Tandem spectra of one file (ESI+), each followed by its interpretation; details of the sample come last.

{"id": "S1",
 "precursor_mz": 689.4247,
 "peaks": [[110.0693, 153, "C5H8N3+"], [178.1311, 51, "C10H16N3+"], [183.1472, 88, "C10H19N2O+"], [211.1413, 105], [223.1521, 412], [224.1552, 63], [229.1511, 999], [230.1540, 129], [251.1461, 497], [252.1490, 76], [342.2346, 45], [433.2873, 47], [439.2854, 269], [440.2875, 61], [461.2805, 197], [462.2841, 56], [689.4250, 377, "C34H57N8O7+ precursor"]]}
Annotation: Likely formula C34H56N8O7 ([M+H]+, ion C34H57N8O7+). Retention 223 s.
Ranked candidates for C34H56N8O7 [M+H]+: CC(C)CC(NC(=O)C1CCCN1C(=O)C(CC(C)C)NC(=O)C1CCCN1C(=O)C(CC(C)C)NC(=O)C(N)Cc1cnc[nH]1)C(=O)O 0.28; not listed 0.72

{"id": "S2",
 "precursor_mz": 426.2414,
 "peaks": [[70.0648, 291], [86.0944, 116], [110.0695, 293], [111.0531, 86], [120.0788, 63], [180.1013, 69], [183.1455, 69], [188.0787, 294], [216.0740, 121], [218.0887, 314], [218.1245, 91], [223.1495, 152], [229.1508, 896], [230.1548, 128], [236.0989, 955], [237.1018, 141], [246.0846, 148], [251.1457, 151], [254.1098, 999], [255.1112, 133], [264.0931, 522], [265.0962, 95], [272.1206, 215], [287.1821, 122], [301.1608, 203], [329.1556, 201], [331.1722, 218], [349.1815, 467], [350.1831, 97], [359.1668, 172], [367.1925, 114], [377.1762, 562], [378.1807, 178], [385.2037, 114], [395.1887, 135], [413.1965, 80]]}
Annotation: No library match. No formula scored well. Small ions: 86.0944 C5H12N+, 70.0648 C4H8N+. Possible markers: 70.0648 (proline immonium). Retention 224 s.

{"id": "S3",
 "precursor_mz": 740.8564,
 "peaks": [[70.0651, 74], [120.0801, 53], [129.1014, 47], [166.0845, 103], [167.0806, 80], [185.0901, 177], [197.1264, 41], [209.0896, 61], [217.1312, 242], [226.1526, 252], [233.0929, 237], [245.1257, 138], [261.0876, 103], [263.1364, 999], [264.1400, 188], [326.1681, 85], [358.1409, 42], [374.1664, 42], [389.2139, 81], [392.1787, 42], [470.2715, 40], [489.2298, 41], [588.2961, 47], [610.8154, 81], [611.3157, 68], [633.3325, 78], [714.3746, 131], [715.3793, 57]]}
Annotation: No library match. No formula scored well. Small ions: 120.0801 C8H10N+, 70.0651 C4H8N+. Retention 242 s.

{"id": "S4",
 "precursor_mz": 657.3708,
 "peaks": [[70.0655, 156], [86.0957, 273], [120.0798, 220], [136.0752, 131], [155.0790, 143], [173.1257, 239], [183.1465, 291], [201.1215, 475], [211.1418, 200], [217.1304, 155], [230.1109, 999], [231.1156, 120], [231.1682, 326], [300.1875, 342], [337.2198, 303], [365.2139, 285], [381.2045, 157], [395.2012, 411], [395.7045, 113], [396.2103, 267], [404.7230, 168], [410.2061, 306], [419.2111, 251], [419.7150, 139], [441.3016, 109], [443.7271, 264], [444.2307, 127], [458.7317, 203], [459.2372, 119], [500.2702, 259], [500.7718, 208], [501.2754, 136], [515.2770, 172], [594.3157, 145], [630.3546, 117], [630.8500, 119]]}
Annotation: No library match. No formula scored well. Small ions: 86.0957 C5H12N+, 70.0655 C4H8N+. Possible markers: 86.0957 (leucine or isoleucine immonium), 70.0655 (proline immonium). Retention 244 s.

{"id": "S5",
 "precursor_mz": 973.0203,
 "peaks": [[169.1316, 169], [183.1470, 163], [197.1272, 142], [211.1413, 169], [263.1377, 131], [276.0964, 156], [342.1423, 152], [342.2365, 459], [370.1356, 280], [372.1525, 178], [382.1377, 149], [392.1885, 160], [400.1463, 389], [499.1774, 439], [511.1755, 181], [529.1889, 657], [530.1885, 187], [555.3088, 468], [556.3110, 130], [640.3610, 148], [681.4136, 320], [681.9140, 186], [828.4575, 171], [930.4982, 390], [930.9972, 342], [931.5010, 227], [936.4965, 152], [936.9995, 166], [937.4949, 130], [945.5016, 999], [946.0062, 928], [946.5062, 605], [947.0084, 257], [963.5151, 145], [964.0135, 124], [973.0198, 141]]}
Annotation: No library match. No formula scored well. Mass differences fit HCN to 946.0062, 2 H2O to 936.9995. Retention 257 s.

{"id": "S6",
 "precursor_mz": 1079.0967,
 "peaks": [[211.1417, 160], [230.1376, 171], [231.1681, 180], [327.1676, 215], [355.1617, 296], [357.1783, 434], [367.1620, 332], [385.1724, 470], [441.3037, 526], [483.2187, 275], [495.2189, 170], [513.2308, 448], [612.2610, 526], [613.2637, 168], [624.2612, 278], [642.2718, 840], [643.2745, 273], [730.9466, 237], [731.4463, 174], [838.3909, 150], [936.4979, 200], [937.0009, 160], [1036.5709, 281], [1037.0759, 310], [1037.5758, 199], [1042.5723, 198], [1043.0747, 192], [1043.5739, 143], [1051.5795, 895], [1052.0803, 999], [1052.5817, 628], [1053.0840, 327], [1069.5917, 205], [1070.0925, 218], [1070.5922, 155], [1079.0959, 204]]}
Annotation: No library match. No formula scored well. Mass differences fit HCN to 1052.0803, 2 H2O to 1043.0747. Retention 267 s.

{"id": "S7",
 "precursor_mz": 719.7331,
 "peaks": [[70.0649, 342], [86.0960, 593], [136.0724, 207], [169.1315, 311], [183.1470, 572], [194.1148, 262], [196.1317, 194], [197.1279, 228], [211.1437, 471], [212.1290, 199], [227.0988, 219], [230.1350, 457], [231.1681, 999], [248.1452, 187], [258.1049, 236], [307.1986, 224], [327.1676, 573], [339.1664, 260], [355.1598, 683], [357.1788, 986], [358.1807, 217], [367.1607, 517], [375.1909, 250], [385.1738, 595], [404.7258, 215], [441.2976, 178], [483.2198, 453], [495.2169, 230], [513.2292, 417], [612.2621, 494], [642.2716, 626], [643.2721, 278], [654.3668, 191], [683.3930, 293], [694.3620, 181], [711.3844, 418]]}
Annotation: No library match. No formula scored well. Small ions: 86.0960 C5H12N+, 70.0649 C4H8N+. Possible markers: 86.0960 (leucine or isoleucine immonium), 70.0649 (proline immonium). Retention 267 s.

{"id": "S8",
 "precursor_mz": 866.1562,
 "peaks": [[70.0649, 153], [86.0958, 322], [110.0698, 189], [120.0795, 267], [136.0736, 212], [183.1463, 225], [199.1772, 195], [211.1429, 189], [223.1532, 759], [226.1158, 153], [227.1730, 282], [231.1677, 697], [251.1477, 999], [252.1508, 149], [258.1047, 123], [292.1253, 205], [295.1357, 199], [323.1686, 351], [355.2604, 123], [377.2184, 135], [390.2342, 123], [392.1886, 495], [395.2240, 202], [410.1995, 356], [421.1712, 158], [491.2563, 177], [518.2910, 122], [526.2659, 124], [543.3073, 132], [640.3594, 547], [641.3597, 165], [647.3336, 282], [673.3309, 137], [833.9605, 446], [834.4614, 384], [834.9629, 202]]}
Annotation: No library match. No formula scored well. Small ions: 86.0958 C5H12N+, 70.0649 C4H8N+. Possible markers: 86.0958 (leucine or isoleucine immonium), 70.0649 (proline immonium). Retention 275 s.

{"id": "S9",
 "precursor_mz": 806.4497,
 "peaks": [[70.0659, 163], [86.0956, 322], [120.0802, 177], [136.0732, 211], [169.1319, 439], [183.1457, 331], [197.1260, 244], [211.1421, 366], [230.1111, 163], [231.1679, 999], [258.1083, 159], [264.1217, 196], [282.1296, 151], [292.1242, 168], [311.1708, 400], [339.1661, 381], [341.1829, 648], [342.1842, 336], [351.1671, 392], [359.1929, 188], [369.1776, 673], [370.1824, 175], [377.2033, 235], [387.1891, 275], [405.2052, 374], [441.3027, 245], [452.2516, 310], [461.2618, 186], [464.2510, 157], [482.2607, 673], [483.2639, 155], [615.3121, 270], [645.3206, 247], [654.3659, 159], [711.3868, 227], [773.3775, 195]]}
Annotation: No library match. No formula scored well. Small ions: 120.0802 C8H10N+, 86.0956 C5H12N+, 70.0659 C4H8N+. Possible markers: 120.0802 (phenylalanine immonium), 86.0956 (leucine or isoleucine immonium), 70.0659 (proline immonium). Retention 283 s.

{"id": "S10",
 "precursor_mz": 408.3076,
 "peaks": [[107.0839, 49, "C8H11+"], [109.1008, 66, "C8H13+"], [119.0825, 50], [121.1009, 58, "C9H13+"], [131.0851, 44, "C10H11+"], [133.0999, 61, "C10H13+"], [135.1167, 54, "C10H15+"], [145.1004, 319, "C11H13+"], [147.1151, 126, "C11H15+"], [149.1320, 128, "C11H17+"], [159.1148, 69, "C12H15+"], [161.1315, 65, "C12H17+"], [163.1448, 63], [199.1483, 136, "C15H19+"], [200.1502, 40], [201.1622, 144, "C15H21+"], [213.1620, 105, "C16H21+ (loss of C8H21NO4)"], [215.1775, 166, "C16H23+ (loss of C8H19NO4)"], [227.1395, 48], [227.1785, 78], [245.1509, 76], [247.1674, 47, "C16H23O2+ (loss of C8H19NO2)"], [255.1718, 54], [259.1672, 66], [309.2552, 999, "C23H33+ (loss of CH9NO4)"], [310.2584, 300], [319.2378, 61, "C24H31+ (loss of H11NO4)"], [327.2631, 58, "C23H35O+ (loss of CH7NO3)"], [337.2513, 253, "C24H33O+ (loss of H9NO3)"], [338.2508, 77], [355.2609, 820, "C24H35O2+ (loss of 2 H2O + NH3)"], [356.2628, 202], [357.2681, 45], [373.2718, 194, "C24H37O3+ (loss of H2O + NH3)"]]}
Annotation: Tentatively 12-Ketolithocholic acid, CC(CCC(=O)O)C1CCC2C3CCC4CC(O)CCC4(C)C3CC(=O)C12C (C24H38O4, [M+NH4]+). Likely class: Steroids and steroid derivatives. Retention 341 s.
Ranked candidates for C24H38O4 [M+NH4]+: 12-Ketolithocholic acid, CC(CCC(=O)O)C1CCC2C3CCC4CC(O)CCC4(C)C3CC(=O)C12C 0.57; 7beta-Hydroxy-12-oxo-5beta-cholan-24-oic Acid, CC(CCC(=O)O)C1CCC2C3C(O)CC4CCCCC4(C)C3CC(=O)C12C 0.07; 3a,7k-chenodeoxy-cholic-acid, CC(CCC(=O)O)C1CCC2C3C(=O)CC4CC(O)CCC4(C)C3CCC12C 0.06; not listed 0.30

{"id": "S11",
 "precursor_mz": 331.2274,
 "peaks": [[79.0527, 72, "C6H7+"], [81.0695, 250, "C6H9+"], [87.0266, 99, "C4H7S+"], [91.0543, 83, "C7H7+"], [93.0688, 192, "C7H9+"], [95.0843, 372, "C7H11+"], [97.1006, 80, "C7H13+"], [107.0840, 196, "C8H11+"], [109.1007, 416, "C8H13+"], [115.0567, 138, "C6H11S+"], [119.0857, 145, "C9H11+"], [121.0988, 140, "C9H13+"], [123.0802, 94, "C8H11O+"], [125.0954, 116, "C8H13O+"], [129.0705, 88, "C10H9+"], [133.0683, 87, "C6H13OS+ (loss of C12H22O2)"], [133.1008, 230, "C10H13+ (loss of C8H22O3S)"], [135.1164, 267, "C10H15+ (loss of C8H20O3S)"], [137.0383, 71], [137.1338, 78], [145.0982, 85], [147.1140, 147], [149.0569, 71], [157.1025, 197, "C9H17S+ (loss of C9H18O3)"], [161.1301, 106, "C12H17+ (loss of C6H18O3S)"], [163.1095, 103, "C11H15O+ (loss of C7H20O2S)"], [163.1436, 88], [165.1268, 95, "C11H17O+ (loss of C7H18O2S)"], [167.0865, 115, "C10H15S+ (loss of C8H20O3)"], [173.1165, 72, "C9H17O3+ (loss of C9H18S)"], [225.1286, 81], [285.2208, 153, "C17H33OS+ (loss of CH2O2)"], [295.2061, 270, "C18H31OS+ (loss of 2 H2O)"], [313.2166, 999, "C18H33O2S+ (loss of H2O)"], [314.2211, 160], [315.2258, 82]]}
Annotation: Likely formula C18H34O3S ([M+H]+, ion C18H35O3S+). Retention 356 s.
Ranked candidates for C18H34O3S [M+H]+: O=C(O)CCCCCCCC1CCC(CCCCCCO)S1 (in silico) 0.07; 8-[3-[(2R)-2-hydroxyoctyl]thiiran-2-yl]octanoic acid, CCCCCCC(O)CC1SC1CCCCCCCC(=O)O 0.04; not listed 0.89

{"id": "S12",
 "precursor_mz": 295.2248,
 "peaks": [[79.0544, 84, "C6H7+"], [81.0696, 275, "C6H9+"], [93.0695, 102, "C7H9+"], [95.0494, 197, "C6H7O+"], [95.0850, 177, "C7H11+"], [97.0626, 95, "C6H9O+ (loss of C12H22O2)"], [105.0685, 151, "C8H9+ (loss of C10H22O3)"], [107.0858, 106, "C8H11+ (loss of C10H20O3)"], [109.0646, 374, "C7H9O+ (loss of C11H22O2)"], [109.1003, 133, "C8H13+ (loss of C10H18O3)"], [119.0832, 82, "C9H11+ (loss of C9H20O3)"], [121.0996, 187, "C9H13+ (loss of C9H18O3)"], [123.0798, 243, "C8H11O+ (loss of C10H20O2)"], [123.1158, 621, "C9H15+ (loss of C9H16O3)"], [133.0979, 134], [135.1167, 178, "C10H15+ (loss of C8H16O3)"], [137.0952, 88, "C9H13O+ (loss of C9H18O2)"], [137.1314, 71, "C10H17+ (loss of C8H14O3)"], [147.1137, 250], [151.1100, 602, "C10H15O+ (loss of C8H16O2)"], [161.1305, 99, "C12H17+ (loss of C6H14O3)"], [165.1242, 151], [177.1626, 125, "C13H21+ (loss of C5H10O3)"], [179.1413, 899, "C12H19O+ (loss of C6H12O2)"], [191.1400, 70, "C13H19O+ (loss of C5H12O2)"], [193.1576, 584, "C13H21O+ (loss of C5H10O2)"], [194.1588, 90], [207.1715, 182, "C14H23O+ (loss of C4H8O2)"], [231.2069, 332, "C17H27+ (loss of CH2O2 + H2O)"], [241.1928, 169, "C18H25+ (loss of 3 H2O)"], [249.2194, 796, "C17H29O+ (loss of CH2O2)"], [250.2241, 139], [259.2055, 162, "C18H27O+ (loss of 2 H2O)"], [277.2141, 361, "C18H29O2+ (loss of H2O)"], [278.2211, 74], [293.2085, 999]]}
Annotation: The ion is C18H31O3+. Retention 376 s.

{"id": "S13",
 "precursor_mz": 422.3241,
 "peaks": [[95.0878, 53], [107.0850, 112, "C8H11+"], [109.0982, 69], [119.0867, 58], [121.0989, 126, "C9H13+"], [133.1044, 51], [135.1122, 86], [145.1000, 305, "C11H13+"], [147.1139, 94], [149.0949, 135, "C10H13O+"], [149.1310, 188, "C11H17+"], [157.0990, 99, "C12H13+"], [159.1197, 64], [161.1313, 59, "C12H17+"], [165.0903, 59, "C10H13O2+"], [189.1249, 112, "C13H17O+"], [199.1458, 152, "C15H19+"], [201.1618, 121, "C15H21+"], [213.1598, 130], [215.1788, 205, "C16H23+"], [216.1803, 55], [227.1405, 88, "C16H19O+ (loss of C9H25NO3)"], [227.1764, 124, "C17H23+ (loss of C8H21NO4)"], [241.1931, 55], [245.1539, 84], [259.1659, 58], [261.1820, 59, "C17H25O2+ (loss of C8H19NO2)"], [309.2560, 999, "C23H33+ (loss of C2H11NO4)"], [310.2585, 269], [337.2512, 334, "C24H33O+ (loss of CH11NO3)"], [338.2527, 106], [355.2620, 680, "C24H35O2+ (loss of CH9NO2)"], [356.2611, 225], [369.2773, 272, "C25H37O2+ (loss of 2 H2O + NH3)"], [370.2789, 94], [373.2730, 230, "C24H37O3+ (loss of CH7NO)"]]}
Annotation: Likely methyl (3alpha)-3-hydroxy-12-oxocholan-24-oate, COC(=O)CCC(C)C1CCC2C3CCC4CC(O)CCC4(C)C3CC(=O)C12C or a close isomer (C25H40O4, [M+NH4]+). Likely class: Steroids and steroid derivatives. Retention 399 s.
Ranked candidates for C25H40O4 [M+NH4]+: methyl (3alpha)-3-hydroxy-12-oxocholan-24-oate, COC(=O)CCC(C)C1CCC2C3CCC4CC(O)CCC4(C)C3CC(=O)C12C 0.35; COC1CCC2(C)C(CCC3C2CC(=O)C2(C)C(C(C)CCC(=O)O)CCC32)C1 0.09; COC(=O)CCC(C)C1CCC2C3CCC4CCCCC4(C)C3C(O)C(=O)C12C 0.03; not listed 0.53

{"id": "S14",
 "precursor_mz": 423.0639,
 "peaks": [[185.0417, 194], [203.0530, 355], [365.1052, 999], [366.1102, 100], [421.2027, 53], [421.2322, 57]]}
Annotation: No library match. Ranked ion formulas (unconfirmed): C14H21ClNaO11+, score 0.11. Retention 722 s.

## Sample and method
Organism: Mus musculus
MS platform: impact
Preparation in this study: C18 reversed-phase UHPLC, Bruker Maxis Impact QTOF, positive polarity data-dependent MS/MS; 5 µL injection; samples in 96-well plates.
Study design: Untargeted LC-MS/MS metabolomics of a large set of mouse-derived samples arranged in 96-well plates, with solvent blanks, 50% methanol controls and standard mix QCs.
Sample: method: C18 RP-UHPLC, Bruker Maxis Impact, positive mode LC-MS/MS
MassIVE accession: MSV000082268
